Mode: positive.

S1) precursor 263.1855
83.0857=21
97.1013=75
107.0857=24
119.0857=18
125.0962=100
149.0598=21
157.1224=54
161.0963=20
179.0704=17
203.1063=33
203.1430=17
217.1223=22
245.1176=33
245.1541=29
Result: Fragments: 157.1224 C9H17O2+, 125.0962 C8H13O+, 97.1013 C7H13+. Best ion formula, uncertain: C13H27O5+. Estimated probability 0.62. Retention 439 s.

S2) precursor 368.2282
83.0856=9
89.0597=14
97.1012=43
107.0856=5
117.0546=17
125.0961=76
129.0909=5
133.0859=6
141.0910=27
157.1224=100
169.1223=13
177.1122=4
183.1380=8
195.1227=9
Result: Fragment formulas: 157.1224 C9H17O2+, 141.0910 C8H13O2+, 125.0961 C8H13O+, 97.1012 C7H13+. Ion C16H34NO8+, likely [M+NH4]+ of C16H30O8; structure open. Estimated probability 0.90. Retention 454 s.

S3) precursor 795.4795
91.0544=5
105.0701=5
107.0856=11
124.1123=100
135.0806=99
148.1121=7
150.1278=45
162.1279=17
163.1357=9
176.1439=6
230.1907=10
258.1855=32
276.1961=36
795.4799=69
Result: Fragments with one fitting formula: 162.1279 C11H16N+, 150.1278 C10H16N+, 135.0806 C9H11O+, 124.1123 C8H14N+, 107.0856 C8H11+. Retention 455 s.

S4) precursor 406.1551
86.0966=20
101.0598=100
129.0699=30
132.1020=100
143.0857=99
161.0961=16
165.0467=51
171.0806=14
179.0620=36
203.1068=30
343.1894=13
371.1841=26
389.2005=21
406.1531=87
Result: Fragments with one fitting formula: 143.0857 C11H11+, 132.1020 C6H14NO2+, 129.0699 C10H9+, 101.0598 C5H9O2+, 86.0966 C5H12N+. Possible markers: 86.0966 (leucine or isoleucine immonium). Retention 455 s.

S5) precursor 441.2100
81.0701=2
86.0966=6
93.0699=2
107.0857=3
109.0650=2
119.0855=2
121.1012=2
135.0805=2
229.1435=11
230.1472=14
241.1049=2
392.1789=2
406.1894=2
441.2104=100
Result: Fragments with one fitting formula: 121.1012 C9H13+, 119.0855 C9H11+, 107.0857 C8H11+, 86.0966 C5H12N+, 81.0701 C6H9+. Possible markers: 86.0966 (leucine or isoleucine immonium). Retention 458 s.

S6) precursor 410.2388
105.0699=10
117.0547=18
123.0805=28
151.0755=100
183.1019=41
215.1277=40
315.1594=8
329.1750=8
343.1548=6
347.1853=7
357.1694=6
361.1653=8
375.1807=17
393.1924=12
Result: Candidate ion formulas, none certain: C18H36NO9+ (58% of fragment height). If right, neutral C18H32O9, [M+NH4]+. Fragments with one fitting formula: 151.0755 C9H11O2+, 123.0805 C8H11O+, 117.0547 C5H9O3+, 105.0699 C8H9+. Retention 462 s.

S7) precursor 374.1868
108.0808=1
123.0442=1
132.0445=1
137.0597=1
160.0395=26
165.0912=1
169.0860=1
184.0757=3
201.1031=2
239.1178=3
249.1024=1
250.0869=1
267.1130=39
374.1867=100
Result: Ion C23H24N3O2+, likely [M+H]+ of C23H23N3O2; structure open. Estimated probability 0.90. Retention 467 s.

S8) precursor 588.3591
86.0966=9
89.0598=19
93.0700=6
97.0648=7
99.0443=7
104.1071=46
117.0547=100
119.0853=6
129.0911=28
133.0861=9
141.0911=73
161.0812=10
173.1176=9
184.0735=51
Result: Fragments with one fitting formula: 141.0911 C8H13O2+, 129.0911 C7H13O2+, 117.0547 C5H9O3+, 104.1071 C5H14NO+, 89.0598 C4H9O2+. Possible markers: 104.1071 (choline), 89.0598 (polyethylene glycol unit). Retention 470 s.

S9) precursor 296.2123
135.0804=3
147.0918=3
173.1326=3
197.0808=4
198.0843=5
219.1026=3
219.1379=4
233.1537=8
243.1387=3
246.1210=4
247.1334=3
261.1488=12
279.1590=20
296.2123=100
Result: Fragments with one fitting formula: 173.1326 C13H17+, 147.0918 C9H11N2+. Retention 470 s.

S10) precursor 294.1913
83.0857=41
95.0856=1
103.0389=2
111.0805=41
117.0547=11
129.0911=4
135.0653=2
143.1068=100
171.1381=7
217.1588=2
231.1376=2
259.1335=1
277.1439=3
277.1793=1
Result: Fragment formulas: 143.1068 C8H15O2+, 111.0805 C7H11O+, 83.0857 C6H11+. Ion C13H28NO6+, likely [M+NH4]+ of C13H24O6; structure open. Estimated probability 0.80. Retention 489 s.

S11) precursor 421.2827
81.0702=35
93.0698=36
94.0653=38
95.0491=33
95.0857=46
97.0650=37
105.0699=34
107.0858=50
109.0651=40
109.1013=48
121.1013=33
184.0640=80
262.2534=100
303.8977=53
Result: Best ion formula, uncertain: C20H42N2O5P+. This scan alone may not settle the call. Estimated probability 0.69. Retention 497 s.

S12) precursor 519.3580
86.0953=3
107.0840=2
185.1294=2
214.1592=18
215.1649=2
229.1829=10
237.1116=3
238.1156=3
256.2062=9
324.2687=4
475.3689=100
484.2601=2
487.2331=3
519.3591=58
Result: Peaks explained: 475.3689 C32H47N2O+, 214.1592 C15H20N+. Ion C33H47N2O3+, likely [M+H]+ of C33H46N2O3; structure open. Estimated probability 0.71. Retention 498 s.

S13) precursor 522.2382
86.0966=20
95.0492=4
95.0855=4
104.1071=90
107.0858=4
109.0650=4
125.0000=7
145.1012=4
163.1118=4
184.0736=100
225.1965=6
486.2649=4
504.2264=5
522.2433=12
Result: Fragments with one fitting formula: 104.1071 C5H14NO+, 86.0966 C5H12N+. Possible markers: 104.1071 (choline). Retention 505 s.

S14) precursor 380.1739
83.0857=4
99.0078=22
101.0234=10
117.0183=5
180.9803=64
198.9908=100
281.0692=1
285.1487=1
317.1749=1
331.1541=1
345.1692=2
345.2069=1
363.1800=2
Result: Fragments: 198.9908 C4H7O7S+, 180.9803 C4H5O6S+, 117.0183 C4H5O4+, 101.0234 C4H5O3+, 99.0078 C4H3O3+. Tentatively Dicyclohexyl sulfosuccinate, O=C(CC(C(=O)OC1CCCCC1)S(=O)(=O)O)OC1CCCCC1 (C16H26O7S, [M+NH4]+). Class: Fatty Acyls. Estimated probability 0.65. Retention 506 s.
Chance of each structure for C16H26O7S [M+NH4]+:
- Dicyclohexyl sulfosuccinate, O=C(CC(C(=O)OC1CCCCC1)S(=O)(=O)O)OC1CCCCC1, p=0.65
- other, p=0.35

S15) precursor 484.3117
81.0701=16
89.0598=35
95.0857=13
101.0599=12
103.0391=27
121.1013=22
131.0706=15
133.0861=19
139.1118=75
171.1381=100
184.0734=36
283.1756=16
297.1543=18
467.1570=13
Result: Fragments with one fitting formula: 171.1381 C10H19O2+, 139.1118 C9H15O+, 121.1013 C9H13+, 103.0391 C4H7O3+, 89.0598 C4H9O2+. Possible markers: 89.0598 (polyethylene glycol unit). Retention 509 s.

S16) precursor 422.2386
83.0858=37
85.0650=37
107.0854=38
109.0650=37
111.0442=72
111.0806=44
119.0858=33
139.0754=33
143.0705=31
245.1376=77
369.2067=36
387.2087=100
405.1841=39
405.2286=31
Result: Fragments with one fitting formula: 111.0806 C7H11O+, 111.0442 C6H7O2+, 109.0650 C7H9O+, 107.0854 C8H11+, 83.0858 C6H11+. Retention 513 s.

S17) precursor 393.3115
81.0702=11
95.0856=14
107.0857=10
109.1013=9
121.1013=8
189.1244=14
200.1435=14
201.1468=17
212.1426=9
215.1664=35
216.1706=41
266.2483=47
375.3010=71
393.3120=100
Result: Best ion formula, uncertain: C23H41N2O3+. Estimated probability 0.57. Retention 523 s.
Chance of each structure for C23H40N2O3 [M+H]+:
- CC12CCC(O)CC1CCC1C2CCC2(C)C(C=NOCCCN)CCC12O, p=0.07
- CCC(CC=NOCCN)C1(C)CCC2C(CCC3CC(O)CCC32C)C1=O, p=0.06
- CC12CCC(O)CC1CCC1C2CCC2(C)C(CC=NOCCN)CCC12O, p=0.05
- other, p=0.82

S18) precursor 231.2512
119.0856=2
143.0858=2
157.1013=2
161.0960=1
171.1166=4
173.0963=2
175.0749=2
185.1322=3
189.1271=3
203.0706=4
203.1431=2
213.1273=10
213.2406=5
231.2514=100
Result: Neutral losses: H2O to 213.2406. Retention 542 s.

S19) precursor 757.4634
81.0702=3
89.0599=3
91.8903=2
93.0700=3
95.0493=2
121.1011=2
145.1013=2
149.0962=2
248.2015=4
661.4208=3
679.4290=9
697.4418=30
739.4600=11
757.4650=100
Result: Ion C42H65N2O10+, likely [M+H]+ of C42H64N2O10; structure open. Estimated probability 0.72. Retention 543 s.

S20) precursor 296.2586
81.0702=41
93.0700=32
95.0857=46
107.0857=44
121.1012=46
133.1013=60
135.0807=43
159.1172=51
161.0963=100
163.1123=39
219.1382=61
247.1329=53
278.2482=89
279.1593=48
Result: Best ion formula, uncertain: C18H34NO2+. Estimated probability 0.85. Retention 547 s.

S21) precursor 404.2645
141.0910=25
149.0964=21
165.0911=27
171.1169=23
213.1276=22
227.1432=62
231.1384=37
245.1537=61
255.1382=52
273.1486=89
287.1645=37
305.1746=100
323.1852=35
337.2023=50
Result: Peaks explained: 305.1746 C18H25O4+, 273.1486 C17H21O3+. Best ion formula, uncertain: C20H38NO7+. Estimated probability 0.56. Retention 557 s.
Chance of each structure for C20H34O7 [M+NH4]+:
- Trimethyl 4-hydroxy-4,5-dicarboxy-14-pentadecenoate, C=CCCCCCCCCC(C(=O)OC)C(O)(CCC(=O)OC)C(=O)OC, p=0.29
- other, p=0.71

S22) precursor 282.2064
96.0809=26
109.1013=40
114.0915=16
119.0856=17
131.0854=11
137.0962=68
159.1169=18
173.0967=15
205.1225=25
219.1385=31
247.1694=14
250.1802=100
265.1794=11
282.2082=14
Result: Best ion formula, uncertain: C16H28NO3+. Estimated probability 0.79. Retention 568 s.

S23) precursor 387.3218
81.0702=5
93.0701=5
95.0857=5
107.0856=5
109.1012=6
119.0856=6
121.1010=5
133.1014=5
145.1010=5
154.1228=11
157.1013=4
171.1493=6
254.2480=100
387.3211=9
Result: Best ion formula, uncertain: C21H43N2O4+. This spectrum alone may not be enough to confirm it. Estimated probability 0.62. Retention 573 s.
Chance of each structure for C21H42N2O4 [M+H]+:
- 3-hydroxyhexadecanoyl ornithine, CCCCCCCCCCCCCC(O)CC(=O)NC(CCCN)C(=O)O, p=0.10
- other, p=0.90

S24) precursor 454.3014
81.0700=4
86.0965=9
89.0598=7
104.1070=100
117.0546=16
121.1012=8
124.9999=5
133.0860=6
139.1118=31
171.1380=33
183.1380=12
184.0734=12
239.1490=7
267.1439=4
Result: Composition C21H44NO9+; not identified further. This scan alone may not settle the call. Estimated probability 0.91. Retention 577 s.

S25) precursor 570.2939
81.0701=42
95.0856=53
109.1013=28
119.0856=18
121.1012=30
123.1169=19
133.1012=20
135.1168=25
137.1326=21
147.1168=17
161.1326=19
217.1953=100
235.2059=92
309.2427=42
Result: Ion C25H48NO11S+, likely [M+NH4]+ of C25H44O11S; structure open. Estimated probability 0.87. Retention 578 s.

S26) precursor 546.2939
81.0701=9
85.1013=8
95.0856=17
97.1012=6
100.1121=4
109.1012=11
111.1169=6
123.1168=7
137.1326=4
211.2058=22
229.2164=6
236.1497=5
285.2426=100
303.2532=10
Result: Tentatively the lipid SQMG 14:0 (C23H44O11S, [M+NH4]+). Estimated probability 0.66. Retention 584 s.

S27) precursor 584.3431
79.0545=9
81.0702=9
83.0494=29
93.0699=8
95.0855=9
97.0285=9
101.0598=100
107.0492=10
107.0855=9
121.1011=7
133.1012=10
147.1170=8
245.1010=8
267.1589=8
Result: Best ion formula, uncertain: C30H50NO10+. Estimated probability 0.81. Retention 588 s.

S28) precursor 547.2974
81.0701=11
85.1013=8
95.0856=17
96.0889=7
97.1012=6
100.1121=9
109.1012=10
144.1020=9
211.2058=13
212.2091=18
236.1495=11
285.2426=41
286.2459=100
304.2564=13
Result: Composition C23H48NO11S+; not identified further. The selected precursor is its M+1 isotope peak. Retention 591 s.

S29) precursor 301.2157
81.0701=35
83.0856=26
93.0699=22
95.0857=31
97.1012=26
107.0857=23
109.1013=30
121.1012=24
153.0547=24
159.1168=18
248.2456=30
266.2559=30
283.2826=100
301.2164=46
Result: Assigned ions: 95.0857 C7H11+, 81.0701 C6H9+. Best ion formula, uncertain: C20H29O2+. Estimated probability 0.85. Retention 603 s.

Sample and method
Source given for the study: Ocean Environmental Samples
Instrument: Q Exactive
This injection: method: Q Exactive
Project: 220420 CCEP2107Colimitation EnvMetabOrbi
Tags: Ocean
